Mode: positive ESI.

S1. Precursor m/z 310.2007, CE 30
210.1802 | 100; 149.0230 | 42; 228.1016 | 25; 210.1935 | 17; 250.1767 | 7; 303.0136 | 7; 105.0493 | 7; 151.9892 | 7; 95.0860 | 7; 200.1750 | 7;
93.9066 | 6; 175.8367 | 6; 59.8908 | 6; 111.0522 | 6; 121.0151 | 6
Fragments with one fitting formula: 95.0860 C7H11+. The spectrum may be mixed. RT 1.6 min.

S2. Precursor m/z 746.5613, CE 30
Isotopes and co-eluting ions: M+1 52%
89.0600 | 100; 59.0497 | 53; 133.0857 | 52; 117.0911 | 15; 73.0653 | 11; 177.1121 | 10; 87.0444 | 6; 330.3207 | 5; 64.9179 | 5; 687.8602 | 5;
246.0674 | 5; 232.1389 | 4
Tentatively CCCCCCCCCCCCCOCCOCCOCCOCCOCCOCCOCCOCCOCCOCCOCCOCCO or a related isomer (C37H76O13, [M+NH4]+). Class: Organooxygen compounds. RT 1.6 min.
Peak assignments: 59.0497 = C3H7O+ | 73.0653 = C4H9O+ | 87.0444 = C4H7O2+ | 89.0600 = C4H9O2+ | 117.0911 = C6H13O2+ | 133.0857 = C6H13O3+ | 177.1121 = C8H17O4+
Candidates for C37H76O13 [M+NH4]+, with the chance of each: 39% CCCCCCCCCCCCCOCCOCCOCCOCCOCCOCCOCCOCCOCCOCCOCCOCCO | 4% CC(C)CCCCCCCCCCOCCOCCOCCOCCOCCOCCOCCOCCOCCOCCOCCOCCO | 57% none of these

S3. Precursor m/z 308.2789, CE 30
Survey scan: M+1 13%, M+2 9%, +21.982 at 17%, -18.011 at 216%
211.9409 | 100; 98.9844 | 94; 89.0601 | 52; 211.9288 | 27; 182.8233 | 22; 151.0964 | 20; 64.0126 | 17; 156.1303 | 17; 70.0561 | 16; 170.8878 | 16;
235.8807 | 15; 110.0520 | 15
Ion formula probably C16H38NO4+. This ion alone may not settle the call. Much of the strong signal is not assigned to this ion. RT 1.7 min.

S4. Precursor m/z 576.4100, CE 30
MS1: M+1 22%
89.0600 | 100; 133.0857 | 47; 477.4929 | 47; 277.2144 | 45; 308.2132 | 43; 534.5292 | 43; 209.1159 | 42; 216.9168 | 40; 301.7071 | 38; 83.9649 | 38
Ion formula probably C30H58NO9+. RT 1.7 min.

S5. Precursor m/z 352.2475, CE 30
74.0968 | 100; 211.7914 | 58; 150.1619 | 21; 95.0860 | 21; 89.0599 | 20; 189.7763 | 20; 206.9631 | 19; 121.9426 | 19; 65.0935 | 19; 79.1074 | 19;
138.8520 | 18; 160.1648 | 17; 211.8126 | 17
Fragments with one fitting formula: 95.0860 C7H11+, 89.0599 C4H9O2+, 74.0968 C4H12N+. The spectrum may be mixed. RT 1.7 min.

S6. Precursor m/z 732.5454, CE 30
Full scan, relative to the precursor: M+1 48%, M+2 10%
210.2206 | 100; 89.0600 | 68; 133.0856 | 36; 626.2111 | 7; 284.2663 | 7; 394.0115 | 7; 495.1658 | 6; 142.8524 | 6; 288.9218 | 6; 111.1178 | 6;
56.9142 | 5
Ion formula probably C36H78NO13+. RT 1.7 min.
Peak assignments: 89.0600 = C4H9O2+ | 111.1178 = C8H15+ | 133.0856 = C6H13O3+
Candidates for C36H74O13 [M+NH4]+, with the chance of each: 39% CCCCCCCCCCCCOCCOCCOCCOCCOCCOCCOCCOCCOCCOCCOCCOCCO | 61% none of these

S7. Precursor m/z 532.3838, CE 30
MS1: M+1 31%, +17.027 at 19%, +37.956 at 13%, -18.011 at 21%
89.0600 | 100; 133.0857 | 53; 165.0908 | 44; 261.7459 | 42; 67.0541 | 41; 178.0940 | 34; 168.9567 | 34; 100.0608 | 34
Ion formula probably C28H54NO8+. RT 1.7 min.
Peak assignments: 67.0541 = C5H7+ | 165.0908 = C10H13O2+
Candidates for C28H50O8 [M+NH4]+, with the chance of each: 23% CC(C)(C)CC(C)(C)c1ccc(OCCOCCOCCOCCOCCOCCOCCO)cc1 | 5% CCCCCCCCc1ccc(OCCOCCOCCOCCOCCOCCOCCO)cc1 | 72% none of these

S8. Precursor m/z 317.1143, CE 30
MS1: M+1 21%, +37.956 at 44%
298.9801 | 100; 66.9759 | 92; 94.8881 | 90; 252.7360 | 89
The ion is C16H22KO4+. This ion alone may not settle the call. Much of the strong signal is not assigned to this ion. RT 1.7 min.

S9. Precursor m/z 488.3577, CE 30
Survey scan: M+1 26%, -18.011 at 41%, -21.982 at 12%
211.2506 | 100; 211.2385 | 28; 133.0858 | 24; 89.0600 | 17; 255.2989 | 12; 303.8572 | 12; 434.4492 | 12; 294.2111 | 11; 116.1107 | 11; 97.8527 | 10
Fragments with one fitting formula: 133.0858 C6H13O3+, 89.0600 C4H9O2+. RT 1.7 min.

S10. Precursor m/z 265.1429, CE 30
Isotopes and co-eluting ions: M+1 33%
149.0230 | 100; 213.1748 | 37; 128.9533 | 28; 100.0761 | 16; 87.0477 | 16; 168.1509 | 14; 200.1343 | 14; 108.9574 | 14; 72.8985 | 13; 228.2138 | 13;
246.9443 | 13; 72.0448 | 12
Ion formula probably C15H21O4+. Much of the strong signal is not assigned to this ion. RT 1.7 min.

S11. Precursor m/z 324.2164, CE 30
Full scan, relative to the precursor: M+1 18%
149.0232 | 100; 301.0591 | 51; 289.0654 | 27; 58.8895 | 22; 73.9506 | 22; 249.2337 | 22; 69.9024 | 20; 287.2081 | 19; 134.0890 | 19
Ion formula probably C18H30NO4+. Much of the strong signal is not assigned to this ion. RT 1.7 min.

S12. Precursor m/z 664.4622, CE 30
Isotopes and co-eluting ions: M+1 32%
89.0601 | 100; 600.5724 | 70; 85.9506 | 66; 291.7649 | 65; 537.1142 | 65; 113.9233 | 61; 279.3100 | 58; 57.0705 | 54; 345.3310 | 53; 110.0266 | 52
Ion formula probably C34H66NO11+. Much of the strong signal is not assigned to this ion. RT 1.7 min.

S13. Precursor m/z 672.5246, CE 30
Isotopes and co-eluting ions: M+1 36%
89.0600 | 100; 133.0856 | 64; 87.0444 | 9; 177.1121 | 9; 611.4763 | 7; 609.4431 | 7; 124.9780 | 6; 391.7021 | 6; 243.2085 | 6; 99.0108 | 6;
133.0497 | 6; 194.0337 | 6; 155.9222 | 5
C34H74NO11+; most likely C34H70O11 as [M+NH4]+. No structure assigned. Class: Organooxygen compounds. RT 1.7 min.
Peak assignments: 87.0444 = C4H7O2+ | 89.0600 = C4H9O2+ | 133.0497 = C5H9O4+ | 133.0856 = C6H13O3+ | 177.1121 = C8H17O4+
Candidates for C34H70O11 [M+NH4]+, with the chance of each: 28% CCCCCCCCCCCCCCOCCOCCOCCOCCOCCOCCOCCOCCOCCOCCO | 5% CCCCCCCCCCCCC(C)OCCOCCOCCOCCOCCOCCOCCOCCOCCOCCO (in silico) | 67% none of these

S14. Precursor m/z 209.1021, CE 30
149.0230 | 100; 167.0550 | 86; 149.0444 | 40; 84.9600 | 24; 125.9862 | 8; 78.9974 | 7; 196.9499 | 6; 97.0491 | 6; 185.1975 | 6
Precursor loses C3H6 to 167.0550. Fragments with one fitting formula: 149.0444 C5H9O5+. The spectrum may be mixed. RT 1.7 min.

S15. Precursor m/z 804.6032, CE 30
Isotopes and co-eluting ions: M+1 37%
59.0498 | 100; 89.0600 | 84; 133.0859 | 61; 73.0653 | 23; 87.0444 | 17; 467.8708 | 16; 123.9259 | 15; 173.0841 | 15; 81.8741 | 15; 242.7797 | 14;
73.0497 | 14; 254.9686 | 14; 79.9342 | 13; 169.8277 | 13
Fragments with one fitting formula: 133.0859 C6H13O3+, 89.0600 C4H9O2+, 87.0444 C4H7O2+, 73.0653 C4H9O+. RT 1.7 min.

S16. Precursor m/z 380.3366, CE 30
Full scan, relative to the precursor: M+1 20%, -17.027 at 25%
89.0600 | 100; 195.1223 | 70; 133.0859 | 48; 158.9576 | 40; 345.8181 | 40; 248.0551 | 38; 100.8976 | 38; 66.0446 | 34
[M+NH4]+ of C20H42O5; probably 3,6,9,12-Tetraoxatetracosan-1-ol, CCCCCCCCCCCCOCCOCCOCCOCCO or a near isomer. RT 1.7 min.
Peak assignments: 195.1223 = C8H19O5+
Candidates for C20H42O5 [M+NH4]+, with the chance of each: 72% 3,6,9,12-Tetraoxatetracosan-1-ol, CCCCCCCCCCCCOCCOCCOCCOCCO | 28% none of these

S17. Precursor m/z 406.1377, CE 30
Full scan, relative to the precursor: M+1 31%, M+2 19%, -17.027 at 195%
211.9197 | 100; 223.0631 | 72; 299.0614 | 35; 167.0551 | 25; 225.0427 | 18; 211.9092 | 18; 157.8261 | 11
Reads as siloxane background ion. RT 1.8 min.

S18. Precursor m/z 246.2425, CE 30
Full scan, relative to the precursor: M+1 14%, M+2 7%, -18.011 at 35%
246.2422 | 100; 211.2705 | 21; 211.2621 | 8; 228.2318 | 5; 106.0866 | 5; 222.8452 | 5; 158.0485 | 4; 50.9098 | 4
Ion formula probably C14H32NO2+. RT 1.8 min.

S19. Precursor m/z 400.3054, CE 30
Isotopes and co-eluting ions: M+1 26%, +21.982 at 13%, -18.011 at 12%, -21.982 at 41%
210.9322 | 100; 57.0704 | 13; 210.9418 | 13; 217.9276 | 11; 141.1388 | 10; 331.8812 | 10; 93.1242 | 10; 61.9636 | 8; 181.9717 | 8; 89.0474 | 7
Fragments with one fitting formula: 141.1388 C8H17N2+, 57.0704 C4H9+. RT 1.8 min.

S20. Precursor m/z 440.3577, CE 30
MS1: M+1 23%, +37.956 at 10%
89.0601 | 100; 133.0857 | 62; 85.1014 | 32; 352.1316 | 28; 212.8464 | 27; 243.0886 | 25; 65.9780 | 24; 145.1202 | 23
Fragments with one fitting formula: 133.0857 C6H13O3+, 89.0601 C4H9O2+, 85.1014 C6H13+. RT 1.8 min.

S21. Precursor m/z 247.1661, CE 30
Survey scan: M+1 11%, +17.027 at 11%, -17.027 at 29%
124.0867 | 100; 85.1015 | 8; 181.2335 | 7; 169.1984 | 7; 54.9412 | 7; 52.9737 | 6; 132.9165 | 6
Possibly a dimer of the ion at 124.0867. Candidate ion formulas, none certain: C12H19N6+ 0.41. Fragments with one fitting formula: 124.0867 C6H10N3+, 85.1015 C6H13+. RT 1.8 min.

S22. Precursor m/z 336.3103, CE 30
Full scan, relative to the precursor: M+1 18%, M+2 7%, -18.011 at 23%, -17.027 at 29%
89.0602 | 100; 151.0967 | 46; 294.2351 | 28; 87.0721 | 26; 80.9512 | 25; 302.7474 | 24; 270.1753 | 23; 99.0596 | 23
Fragments with one fitting formula: 151.0967 C6H15O4+, 89.0602 C4H9O2+. RT 1.8 min.

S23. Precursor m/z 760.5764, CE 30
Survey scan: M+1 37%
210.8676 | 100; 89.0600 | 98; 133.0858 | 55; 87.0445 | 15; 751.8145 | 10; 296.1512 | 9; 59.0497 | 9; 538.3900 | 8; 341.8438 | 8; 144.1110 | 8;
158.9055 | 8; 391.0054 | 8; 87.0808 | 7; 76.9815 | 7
Ion formula probably C38H82NO13+. A better scan would help confirm this. RT 1.8 min.
Peak assignments: 59.0497 = C3H7O+ | 87.0445 = C4H7O2+ | 87.0808 = C5H11O+ | 89.0600 = C4H9O2+ | 133.0858 = C6H13O3+
Candidates for C38H78O13 [M+NH4]+, with the chance of each: 24% CCCCCCCCCCCCCCOCCOCCOCCOCCOCCOCCOCCOCCOCCOCCOCCOCCO | 76% none of these

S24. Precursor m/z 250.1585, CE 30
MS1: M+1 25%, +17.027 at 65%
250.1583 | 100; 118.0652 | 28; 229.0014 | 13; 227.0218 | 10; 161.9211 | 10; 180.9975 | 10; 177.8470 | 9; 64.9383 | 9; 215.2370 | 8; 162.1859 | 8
Ion formula probably C18H20N+. RT 1.8 min.

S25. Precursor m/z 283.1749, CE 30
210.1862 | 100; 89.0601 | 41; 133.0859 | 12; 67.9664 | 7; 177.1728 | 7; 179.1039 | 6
Ion formula probably C12H27O7+. Much of the strong signal is not assigned to this ion. The spectrum may be mixed. RT 1.8 min.

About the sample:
MS platform: Thermo Q Exactive HF-X Orbitrap
Preparation in this study: Plasma fractionated by FPLC (Superose 6); lipids extracted with MTBE/methanol/water with SPLASH internal standard; reversed-phase C30 LC-MS, Q Exactive HF-X, polarity switching, 200-1400 m/z.
Method: reversed phase C30, polarity switching
Run type: pooled QC
This injection: chromatography: Reversed phase; Thermo Accucore C30 (150 x 2.1 mm, 2.6 µm); sample source: Plasma VLDL Fraction; sec fraction: QC Pool
Study: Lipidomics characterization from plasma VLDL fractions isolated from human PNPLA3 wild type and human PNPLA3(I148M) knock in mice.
